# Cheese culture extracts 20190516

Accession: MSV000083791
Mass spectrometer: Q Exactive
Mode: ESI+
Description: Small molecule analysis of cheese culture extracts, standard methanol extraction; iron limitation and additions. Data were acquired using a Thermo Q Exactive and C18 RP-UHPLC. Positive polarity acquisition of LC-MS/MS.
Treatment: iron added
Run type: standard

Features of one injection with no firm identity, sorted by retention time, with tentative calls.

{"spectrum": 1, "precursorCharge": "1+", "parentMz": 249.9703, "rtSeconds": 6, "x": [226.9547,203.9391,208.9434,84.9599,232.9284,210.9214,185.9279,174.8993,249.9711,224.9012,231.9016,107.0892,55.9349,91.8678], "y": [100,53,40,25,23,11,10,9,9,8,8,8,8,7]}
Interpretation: Reads as inorganic or metal-containing ion.

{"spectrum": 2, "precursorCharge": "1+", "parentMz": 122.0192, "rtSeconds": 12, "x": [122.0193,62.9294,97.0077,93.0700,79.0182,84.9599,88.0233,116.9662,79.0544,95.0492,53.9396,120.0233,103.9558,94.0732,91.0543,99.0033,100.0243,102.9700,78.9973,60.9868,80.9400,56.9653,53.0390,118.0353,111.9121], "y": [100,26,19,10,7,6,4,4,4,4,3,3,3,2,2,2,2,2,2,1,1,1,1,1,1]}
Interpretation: Not annotated.

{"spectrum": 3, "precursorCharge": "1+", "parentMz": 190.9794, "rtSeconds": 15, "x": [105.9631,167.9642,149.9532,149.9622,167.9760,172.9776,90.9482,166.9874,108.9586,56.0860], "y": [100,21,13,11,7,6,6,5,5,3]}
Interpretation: Reads as inorganic or metal-containing ion.

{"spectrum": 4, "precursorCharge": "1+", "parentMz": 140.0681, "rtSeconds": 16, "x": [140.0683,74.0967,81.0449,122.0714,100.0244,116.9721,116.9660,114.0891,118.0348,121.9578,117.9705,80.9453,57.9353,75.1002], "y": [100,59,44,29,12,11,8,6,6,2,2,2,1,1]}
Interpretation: Not annotated.

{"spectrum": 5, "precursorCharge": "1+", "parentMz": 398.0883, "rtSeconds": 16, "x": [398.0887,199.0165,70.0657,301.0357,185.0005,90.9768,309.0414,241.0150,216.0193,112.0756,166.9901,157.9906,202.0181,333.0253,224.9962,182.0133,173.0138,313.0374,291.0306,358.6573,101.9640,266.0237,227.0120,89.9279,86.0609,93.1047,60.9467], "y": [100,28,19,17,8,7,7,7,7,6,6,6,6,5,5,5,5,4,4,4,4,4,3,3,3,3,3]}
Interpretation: No annotation.

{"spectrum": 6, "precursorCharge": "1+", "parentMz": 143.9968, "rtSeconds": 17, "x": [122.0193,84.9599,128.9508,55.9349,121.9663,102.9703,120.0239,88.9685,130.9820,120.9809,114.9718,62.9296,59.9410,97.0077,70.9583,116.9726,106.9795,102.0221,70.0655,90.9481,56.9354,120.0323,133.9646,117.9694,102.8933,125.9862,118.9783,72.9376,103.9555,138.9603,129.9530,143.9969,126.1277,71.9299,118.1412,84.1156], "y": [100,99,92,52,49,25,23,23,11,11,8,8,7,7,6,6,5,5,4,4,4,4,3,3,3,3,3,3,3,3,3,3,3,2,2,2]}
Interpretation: Reads as inorganic or metal-containing ion.

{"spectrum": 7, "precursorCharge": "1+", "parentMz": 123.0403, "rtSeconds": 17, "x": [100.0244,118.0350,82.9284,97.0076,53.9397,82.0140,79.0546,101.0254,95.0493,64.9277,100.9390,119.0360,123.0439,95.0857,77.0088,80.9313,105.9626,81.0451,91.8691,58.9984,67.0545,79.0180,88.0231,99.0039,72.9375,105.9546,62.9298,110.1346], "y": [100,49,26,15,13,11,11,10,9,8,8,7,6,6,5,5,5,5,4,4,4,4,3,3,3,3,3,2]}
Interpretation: Likely magnesium adduct ion: MgC4H7N2O+. This scan alone may not settle the call.

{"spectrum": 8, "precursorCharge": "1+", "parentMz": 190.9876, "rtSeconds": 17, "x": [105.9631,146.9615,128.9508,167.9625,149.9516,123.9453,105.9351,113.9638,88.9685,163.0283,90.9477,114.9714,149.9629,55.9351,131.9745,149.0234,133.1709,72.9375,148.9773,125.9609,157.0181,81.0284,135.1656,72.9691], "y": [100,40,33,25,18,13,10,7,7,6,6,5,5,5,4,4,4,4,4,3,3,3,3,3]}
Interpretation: Reads as inorganic or metal-containing ion.

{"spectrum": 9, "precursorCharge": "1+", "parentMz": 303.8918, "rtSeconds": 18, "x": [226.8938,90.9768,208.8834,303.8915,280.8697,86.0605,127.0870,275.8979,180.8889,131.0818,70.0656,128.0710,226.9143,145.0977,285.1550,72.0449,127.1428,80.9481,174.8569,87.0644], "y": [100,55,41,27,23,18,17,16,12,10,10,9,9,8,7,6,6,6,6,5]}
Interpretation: Precursor loses CO to 275.8979.

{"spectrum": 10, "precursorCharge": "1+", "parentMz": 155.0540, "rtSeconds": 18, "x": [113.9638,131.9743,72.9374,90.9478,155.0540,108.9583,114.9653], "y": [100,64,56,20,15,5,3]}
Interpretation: Reads as inorganic or metal-containing ion.

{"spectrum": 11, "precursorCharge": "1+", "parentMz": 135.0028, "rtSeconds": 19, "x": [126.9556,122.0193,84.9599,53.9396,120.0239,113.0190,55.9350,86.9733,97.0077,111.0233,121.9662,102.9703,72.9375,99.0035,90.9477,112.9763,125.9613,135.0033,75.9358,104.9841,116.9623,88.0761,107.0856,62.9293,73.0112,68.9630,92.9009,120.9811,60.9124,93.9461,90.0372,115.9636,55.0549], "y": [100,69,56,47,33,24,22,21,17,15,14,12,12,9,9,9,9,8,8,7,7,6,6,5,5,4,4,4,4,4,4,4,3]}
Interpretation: Reads as inorganic or metal-containing ion.

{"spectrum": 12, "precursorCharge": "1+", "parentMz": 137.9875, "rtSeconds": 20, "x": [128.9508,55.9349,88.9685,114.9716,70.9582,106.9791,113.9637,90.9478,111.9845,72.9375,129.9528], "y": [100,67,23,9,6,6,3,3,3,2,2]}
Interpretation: Reads as inorganic or metal-containing ion.

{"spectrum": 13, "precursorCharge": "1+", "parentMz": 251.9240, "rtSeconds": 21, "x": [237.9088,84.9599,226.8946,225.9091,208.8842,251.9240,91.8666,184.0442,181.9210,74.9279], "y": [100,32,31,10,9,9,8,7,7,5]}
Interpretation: Reads as inorganic or metal-containing ion.

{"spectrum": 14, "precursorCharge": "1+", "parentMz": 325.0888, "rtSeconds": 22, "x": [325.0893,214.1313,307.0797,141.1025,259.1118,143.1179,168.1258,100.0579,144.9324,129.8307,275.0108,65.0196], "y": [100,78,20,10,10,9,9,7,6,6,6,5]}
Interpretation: Ranked ion formulas (unconfirmed): C11H21N2O5S2+, score 0.32.

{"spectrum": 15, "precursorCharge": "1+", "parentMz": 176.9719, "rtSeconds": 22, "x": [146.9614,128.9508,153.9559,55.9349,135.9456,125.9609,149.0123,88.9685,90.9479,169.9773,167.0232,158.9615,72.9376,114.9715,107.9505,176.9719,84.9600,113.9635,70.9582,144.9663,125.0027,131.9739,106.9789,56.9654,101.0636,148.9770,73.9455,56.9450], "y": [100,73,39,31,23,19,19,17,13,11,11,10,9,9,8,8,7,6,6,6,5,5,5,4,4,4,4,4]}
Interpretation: Reads as inorganic or metal-containing ion.
